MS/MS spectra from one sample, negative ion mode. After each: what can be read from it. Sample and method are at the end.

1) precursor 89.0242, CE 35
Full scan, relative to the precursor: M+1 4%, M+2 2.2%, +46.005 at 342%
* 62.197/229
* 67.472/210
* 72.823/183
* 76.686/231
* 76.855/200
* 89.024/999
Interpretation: Composition C3H5O3-; not identified further. A better scan would help confirm this. Much of the strong signal is not assigned to this ion. Retention 171 s.

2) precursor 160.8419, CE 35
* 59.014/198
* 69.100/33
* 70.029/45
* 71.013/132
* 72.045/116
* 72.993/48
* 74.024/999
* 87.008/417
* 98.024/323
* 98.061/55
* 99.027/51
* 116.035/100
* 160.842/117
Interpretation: No annotation. The spectrum may be mixed. Retention 171 s.

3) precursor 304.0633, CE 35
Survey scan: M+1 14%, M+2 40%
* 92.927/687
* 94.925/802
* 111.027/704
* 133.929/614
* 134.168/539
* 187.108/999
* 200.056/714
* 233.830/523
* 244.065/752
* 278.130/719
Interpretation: Tentative composition C10H13ClN5O4-. The selected precursor is its M+2 isotope peak. Retention 171 s.

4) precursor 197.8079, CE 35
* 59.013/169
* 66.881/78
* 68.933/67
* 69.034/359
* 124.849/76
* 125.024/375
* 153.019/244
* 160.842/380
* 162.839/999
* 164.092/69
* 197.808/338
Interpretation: Reads as inorganic or metal-containing ion. A better scan would help confirm this. Retention 169 s.

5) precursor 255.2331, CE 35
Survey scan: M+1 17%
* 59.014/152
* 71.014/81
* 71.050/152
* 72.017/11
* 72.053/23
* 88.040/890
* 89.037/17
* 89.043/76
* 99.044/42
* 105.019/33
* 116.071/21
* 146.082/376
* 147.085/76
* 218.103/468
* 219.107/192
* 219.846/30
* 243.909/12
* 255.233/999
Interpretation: Likely formula C16H32O2 ([M-H]-, ion C16H31O2-). Much of the strong signal is not assigned to this ion. Retention 172 s.

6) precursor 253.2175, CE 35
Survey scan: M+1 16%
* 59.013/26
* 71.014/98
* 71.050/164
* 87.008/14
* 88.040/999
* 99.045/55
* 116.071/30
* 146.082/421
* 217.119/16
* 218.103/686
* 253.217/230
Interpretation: Composition C16H29O2-; not identified further. Much of the strong signal is not assigned to this ion. Retention 172 s.

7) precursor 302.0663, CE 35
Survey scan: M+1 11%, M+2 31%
* 53.905/130
* 62.978/120
* 82.029/157 = C4H4NO-
* 88.040/999 = C3H6NO2-
* 92.927/526
* 94.925/145
* 98.067/141
* 99.008/520 = C4H3O3-
* 100.012/210
* 110.024/361 = C5H4NO2-
* 111.019/417 = C4H3N2O2-
* 116.071/283 = C5H10NO2-
* 134.047/469 = C5H4N5-
* 150.859/120
* 169.098/172 = C8H13N2O2-
* 171.150/170
* 200.056/295
* 212.885/143
* 243.062/417
* 258.146/452
* 272.160/160
Interpretation: Tentatively Adenosine, Nc1ncnc2c1ncn2C1OC(CO)C(O)C1O (C10H13N5O4, [M+Cl]-). A better scan would help confirm this. Retention 170 s.
Chance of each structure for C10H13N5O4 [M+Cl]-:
  Adenosine, Nc1ncnc2c1ncn2C1OC(CO)C(O)C1O, p=51%
  Nc1nncc2c1ncn2C1OC(CO)C(O)C1O, p=3%
  something else, p=46%

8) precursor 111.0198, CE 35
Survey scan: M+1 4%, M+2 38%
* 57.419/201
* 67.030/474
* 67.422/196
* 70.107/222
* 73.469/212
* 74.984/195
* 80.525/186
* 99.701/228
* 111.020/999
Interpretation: Composition C4H3N2O2-; not identified further. A better scan would help confirm this. Retention 173 s.

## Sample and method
Organism: Vibrio cholerae
MS platform: Thermo Fusion Orbitrap
Run details: strain: N16961 background; material: bacterial cells; method: hilic neg; sample source: Bacterial origin; factor: mutanat
Dataset: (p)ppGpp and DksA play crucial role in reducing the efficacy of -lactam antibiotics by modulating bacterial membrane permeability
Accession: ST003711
